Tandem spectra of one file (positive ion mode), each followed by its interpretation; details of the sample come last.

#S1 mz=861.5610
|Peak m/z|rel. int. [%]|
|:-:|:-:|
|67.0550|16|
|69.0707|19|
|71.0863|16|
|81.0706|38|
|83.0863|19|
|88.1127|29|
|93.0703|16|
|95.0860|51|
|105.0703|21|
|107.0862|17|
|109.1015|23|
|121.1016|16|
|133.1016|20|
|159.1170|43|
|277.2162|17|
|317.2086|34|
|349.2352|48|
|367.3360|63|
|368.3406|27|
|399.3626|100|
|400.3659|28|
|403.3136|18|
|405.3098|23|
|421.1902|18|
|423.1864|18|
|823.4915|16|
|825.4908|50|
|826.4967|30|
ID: Fragments with one fitting formula: 159.1170 C12H15+, 95.0860 C7H11+, 81.0706 C6H9+. Eluted at 15.0 min.

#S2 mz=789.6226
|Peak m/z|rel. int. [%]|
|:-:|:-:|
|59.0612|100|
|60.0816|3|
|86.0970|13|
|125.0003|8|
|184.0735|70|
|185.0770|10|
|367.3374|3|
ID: Fragments with one fitting formula: 86.0970 C5H12N+, 59.0612 C2H7N2+. Eluted at 15.8 min.

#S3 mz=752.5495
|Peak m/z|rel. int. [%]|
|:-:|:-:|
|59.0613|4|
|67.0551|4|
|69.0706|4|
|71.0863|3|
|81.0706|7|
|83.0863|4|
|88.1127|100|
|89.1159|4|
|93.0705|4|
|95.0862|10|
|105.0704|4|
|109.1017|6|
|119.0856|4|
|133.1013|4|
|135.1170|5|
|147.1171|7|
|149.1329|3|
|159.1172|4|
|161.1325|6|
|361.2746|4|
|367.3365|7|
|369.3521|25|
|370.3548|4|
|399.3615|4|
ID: Fragments with one fitting formula: 95.0862 C7H11+, 88.1127 C5H14N+, 81.0706 C6H9+. Eluted at 15.7 min.

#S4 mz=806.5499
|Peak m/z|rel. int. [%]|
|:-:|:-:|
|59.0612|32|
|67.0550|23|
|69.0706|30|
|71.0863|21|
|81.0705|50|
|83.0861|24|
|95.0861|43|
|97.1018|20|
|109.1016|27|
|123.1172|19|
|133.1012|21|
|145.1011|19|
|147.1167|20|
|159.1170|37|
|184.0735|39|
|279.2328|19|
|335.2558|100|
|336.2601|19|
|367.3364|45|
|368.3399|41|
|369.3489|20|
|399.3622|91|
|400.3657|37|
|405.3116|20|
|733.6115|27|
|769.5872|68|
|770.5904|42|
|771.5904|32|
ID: Fragments with one fitting formula: 159.1170 C12H15+, 95.0861 C7H11+, 81.0705 C6H9+. Eluted at 16.0 min.

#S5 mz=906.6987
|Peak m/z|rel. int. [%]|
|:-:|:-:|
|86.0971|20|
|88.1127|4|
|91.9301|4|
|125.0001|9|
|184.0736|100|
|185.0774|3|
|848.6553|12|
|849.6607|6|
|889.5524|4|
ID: The ion is C53H97NO8P+. Likely class: Glycerophospholipids. A better scan would help confirm this. Confidence 0.92. Eluted at 13.5 min.

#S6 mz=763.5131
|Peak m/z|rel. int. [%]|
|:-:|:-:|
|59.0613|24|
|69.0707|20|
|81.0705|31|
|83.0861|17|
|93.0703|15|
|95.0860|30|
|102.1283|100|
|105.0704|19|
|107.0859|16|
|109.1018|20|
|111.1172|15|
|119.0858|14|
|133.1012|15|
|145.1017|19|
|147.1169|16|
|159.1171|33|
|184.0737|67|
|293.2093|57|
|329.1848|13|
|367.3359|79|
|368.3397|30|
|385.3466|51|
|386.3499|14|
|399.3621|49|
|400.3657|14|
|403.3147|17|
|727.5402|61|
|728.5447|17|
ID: Mass differences fit HCl to 727.5402. Fragments with one fitting formula: 159.1171 C12H15+, 102.1283 C6H16N+, 81.0705 C6H9+. Eluted at 14.9 min.

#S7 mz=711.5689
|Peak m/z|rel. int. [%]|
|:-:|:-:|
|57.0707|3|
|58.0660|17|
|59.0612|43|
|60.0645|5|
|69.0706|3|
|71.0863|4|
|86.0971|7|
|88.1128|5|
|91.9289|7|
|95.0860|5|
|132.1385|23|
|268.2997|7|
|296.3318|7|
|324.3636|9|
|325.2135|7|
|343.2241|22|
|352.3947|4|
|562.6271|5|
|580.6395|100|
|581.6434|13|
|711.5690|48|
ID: Ion formula probably C47H76NaO3+. A better scan would help confirm this. Some main peaks are unassigned, so the spectrum may be mixed. Eluted at 15.1 min.

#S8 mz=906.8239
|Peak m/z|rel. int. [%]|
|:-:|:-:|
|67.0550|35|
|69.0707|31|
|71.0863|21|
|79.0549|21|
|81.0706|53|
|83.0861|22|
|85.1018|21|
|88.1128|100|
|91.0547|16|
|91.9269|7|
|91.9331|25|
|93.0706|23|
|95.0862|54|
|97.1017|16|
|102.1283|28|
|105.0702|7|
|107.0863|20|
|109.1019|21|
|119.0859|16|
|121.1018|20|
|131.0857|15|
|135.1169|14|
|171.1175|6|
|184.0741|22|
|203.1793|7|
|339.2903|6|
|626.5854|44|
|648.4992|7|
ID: Fragments with one fitting formula: 95.0862 C7H11+, 88.1128 C5H14N+, 81.0706 C6H9+. Eluted at 16.3 min.

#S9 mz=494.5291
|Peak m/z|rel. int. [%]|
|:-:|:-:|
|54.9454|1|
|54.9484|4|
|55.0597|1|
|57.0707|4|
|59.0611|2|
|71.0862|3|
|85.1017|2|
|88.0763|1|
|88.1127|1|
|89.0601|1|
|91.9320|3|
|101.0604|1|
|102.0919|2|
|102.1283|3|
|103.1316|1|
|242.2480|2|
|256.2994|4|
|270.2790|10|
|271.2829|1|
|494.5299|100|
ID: Ion C33H68NO+, likely [M+H]+ of C33H67NO; structure open. Confidence 0.85. Eluted at 14.7 min.
Ranked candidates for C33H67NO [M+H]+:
- 0.30 N-hexadecyl-N-methylhexadecanamide, CCCCCCCCCCCCCCCCN(C)C(=O)CCCCCCCCCCCCCCC
- 0.70 other

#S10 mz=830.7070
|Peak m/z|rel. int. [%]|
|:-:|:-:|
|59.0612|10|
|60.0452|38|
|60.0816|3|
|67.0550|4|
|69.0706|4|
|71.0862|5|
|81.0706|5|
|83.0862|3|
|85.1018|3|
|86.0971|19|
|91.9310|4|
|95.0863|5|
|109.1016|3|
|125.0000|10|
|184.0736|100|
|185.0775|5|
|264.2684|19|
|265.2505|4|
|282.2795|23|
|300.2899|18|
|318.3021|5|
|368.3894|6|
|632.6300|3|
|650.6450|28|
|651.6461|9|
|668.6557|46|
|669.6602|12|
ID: Mass differences fit C6H10O5 to 668.6557, C6H12O6 to 650.6450. Fragments with one fitting formula: 86.0971 C5H12N+, 60.0452 C2H6NO+, 59.0612 C2H7N2+. Eluted at 14.2 min.

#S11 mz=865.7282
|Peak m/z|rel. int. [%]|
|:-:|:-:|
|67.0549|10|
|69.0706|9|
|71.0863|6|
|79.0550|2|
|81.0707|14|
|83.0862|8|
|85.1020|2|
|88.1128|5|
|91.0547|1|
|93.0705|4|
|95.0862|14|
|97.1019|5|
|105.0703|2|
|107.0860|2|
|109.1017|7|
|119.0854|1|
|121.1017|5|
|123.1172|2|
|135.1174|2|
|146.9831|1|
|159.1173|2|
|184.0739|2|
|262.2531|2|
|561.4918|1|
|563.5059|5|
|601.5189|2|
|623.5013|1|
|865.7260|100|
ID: Ion C54H98NaO6+, likely [M+Na]+ of C54H98O6; structure open. Confidence 0.92. Eluted at 16.3 min.

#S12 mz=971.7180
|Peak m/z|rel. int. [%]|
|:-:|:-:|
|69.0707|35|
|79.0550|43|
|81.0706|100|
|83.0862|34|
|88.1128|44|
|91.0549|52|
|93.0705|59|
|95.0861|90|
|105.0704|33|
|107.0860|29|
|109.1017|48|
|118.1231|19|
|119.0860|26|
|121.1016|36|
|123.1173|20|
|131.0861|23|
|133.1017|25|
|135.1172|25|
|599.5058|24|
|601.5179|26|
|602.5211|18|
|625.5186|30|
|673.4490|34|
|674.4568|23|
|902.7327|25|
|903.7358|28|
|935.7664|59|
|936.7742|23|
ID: Fragments with one fitting formula: 95.0861 C7H11+, 93.0705 C7H9+, 81.0706 C6H9+. Eluted at 15.9 min.

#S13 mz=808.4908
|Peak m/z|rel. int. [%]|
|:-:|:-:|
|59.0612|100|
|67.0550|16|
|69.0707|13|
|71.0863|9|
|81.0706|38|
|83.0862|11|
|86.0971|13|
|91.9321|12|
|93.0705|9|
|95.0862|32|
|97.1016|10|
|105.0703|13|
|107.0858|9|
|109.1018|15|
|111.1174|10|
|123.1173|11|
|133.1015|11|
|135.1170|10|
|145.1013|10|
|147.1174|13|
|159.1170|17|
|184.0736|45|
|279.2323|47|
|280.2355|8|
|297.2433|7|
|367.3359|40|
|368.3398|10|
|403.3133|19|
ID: Fragments with one fitting formula: 95.0862 C7H11+, 81.0706 C6H9+, 59.0612 C2H7N2+. Eluted at 15.2 min.

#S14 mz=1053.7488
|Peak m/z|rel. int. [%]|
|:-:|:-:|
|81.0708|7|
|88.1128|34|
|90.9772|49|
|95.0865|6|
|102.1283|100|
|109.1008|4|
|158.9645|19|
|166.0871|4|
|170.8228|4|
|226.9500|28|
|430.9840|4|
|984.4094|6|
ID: Fragments with one fitting formula: 102.1283 C6H16N+, 88.1128 C5H14N+, 81.0708 C6H9+. Eluted at 15.8 min.

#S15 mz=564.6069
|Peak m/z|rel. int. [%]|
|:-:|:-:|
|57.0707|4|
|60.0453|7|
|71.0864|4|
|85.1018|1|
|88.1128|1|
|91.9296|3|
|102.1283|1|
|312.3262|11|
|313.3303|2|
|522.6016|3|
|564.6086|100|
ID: Fragment formulas: 312.3262 C20H42NO+, 60.0453 C2H6NO+. [M+H]+ of C38H77NO; a weak lead is N,N-dioctadecylacetamide, CCCCCCCCCCCCCCCCCCN(CCCCCCCCCCCCCCCCCC)C(C)=O or something close to it. Confidence 0.65. Eluted at 16.0 min.
Ranked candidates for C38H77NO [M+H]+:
- 0.65 N,N-dioctadecylacetamide, CCCCCCCCCCCCCCCCCCN(CCCCCCCCCCCCCCCCCC)C(C)=O
- 0.35 other

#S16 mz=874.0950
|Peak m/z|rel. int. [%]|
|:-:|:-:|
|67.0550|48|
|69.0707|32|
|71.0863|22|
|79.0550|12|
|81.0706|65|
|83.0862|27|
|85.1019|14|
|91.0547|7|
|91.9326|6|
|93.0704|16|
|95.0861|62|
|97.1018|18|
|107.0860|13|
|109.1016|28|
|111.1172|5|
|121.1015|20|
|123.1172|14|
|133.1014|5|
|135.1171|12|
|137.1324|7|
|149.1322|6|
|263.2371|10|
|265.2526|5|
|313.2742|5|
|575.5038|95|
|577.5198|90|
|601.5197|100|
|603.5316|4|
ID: Fragments with one fitting formula: 95.0861 C7H11+, 81.0706 C6H9+, 67.0550 C5H7+. Eluted at 16.5 min.

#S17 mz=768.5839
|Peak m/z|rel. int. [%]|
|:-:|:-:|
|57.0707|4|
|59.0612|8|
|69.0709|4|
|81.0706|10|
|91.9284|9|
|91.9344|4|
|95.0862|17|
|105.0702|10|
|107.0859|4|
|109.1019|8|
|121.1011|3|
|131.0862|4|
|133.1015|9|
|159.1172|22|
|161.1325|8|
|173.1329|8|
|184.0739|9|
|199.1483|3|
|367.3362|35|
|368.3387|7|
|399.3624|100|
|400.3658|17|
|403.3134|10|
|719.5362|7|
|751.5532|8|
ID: Fragments with one fitting formula: 159.1172 C12H15+, 105.0702 C8H9+, 95.0862 C7H11+. Eluted at 16.5 min.

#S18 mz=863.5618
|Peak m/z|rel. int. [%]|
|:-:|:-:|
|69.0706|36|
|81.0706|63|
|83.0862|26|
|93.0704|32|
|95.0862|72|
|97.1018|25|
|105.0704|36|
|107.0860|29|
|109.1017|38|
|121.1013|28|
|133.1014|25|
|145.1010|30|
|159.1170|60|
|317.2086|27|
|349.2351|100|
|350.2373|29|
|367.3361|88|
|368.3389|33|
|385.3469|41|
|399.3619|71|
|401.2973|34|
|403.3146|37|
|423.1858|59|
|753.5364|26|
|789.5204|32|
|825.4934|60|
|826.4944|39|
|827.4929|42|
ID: Ion formula probably C52H80O8P+. This ion alone may not settle the call. Confidence 0.54. Eluted at 14.9 min.

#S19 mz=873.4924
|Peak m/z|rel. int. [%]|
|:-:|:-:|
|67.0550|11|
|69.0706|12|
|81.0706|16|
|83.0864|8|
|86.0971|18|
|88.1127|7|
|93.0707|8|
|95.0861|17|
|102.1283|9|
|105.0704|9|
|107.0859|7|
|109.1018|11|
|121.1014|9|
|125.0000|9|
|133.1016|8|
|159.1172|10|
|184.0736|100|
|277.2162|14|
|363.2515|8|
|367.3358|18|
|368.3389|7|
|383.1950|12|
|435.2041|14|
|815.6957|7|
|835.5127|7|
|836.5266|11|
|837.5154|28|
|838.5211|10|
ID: Mass differences fit HCl to 837.5154. Fragments with one fitting formula: 95.0861 C7H11+, 86.0971 C5H12N+, 81.0706 C6H9+. Eluted at 14.7 min.

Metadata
Organism or sample type: Homo sapiens
Mass spectrometer: Q-Exactive
Preparation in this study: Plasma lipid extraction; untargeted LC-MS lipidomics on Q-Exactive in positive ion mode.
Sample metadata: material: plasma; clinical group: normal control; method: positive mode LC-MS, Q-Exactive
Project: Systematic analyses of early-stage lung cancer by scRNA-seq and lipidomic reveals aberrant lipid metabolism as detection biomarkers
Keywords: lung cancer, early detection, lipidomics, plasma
